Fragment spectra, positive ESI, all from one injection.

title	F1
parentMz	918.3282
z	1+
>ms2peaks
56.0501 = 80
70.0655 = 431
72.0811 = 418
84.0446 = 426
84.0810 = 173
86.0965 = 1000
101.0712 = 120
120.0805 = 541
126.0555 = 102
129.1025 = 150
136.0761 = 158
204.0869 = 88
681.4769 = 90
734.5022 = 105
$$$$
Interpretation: Unassigned. Observed at 2.3 min.

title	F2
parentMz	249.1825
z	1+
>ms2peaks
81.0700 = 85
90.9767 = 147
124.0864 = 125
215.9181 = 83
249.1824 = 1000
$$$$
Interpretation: Ion formula C14H26NaO2+; adduct and structure open. This ion alone may not settle the call. Observed at 2.4 min.

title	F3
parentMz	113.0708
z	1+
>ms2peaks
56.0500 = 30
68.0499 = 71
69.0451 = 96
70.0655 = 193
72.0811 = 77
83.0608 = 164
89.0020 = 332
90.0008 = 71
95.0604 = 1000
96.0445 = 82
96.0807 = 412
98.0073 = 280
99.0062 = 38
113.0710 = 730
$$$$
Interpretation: Neutral losses: H2O to 95.0604, CH2O to 83.0608, HNCO to 70.0655. C5H9N2O+; most likely C5H8N2O as [M+H]+. No structure assigned. Confidence 0.82. Observed at 2.6 min.
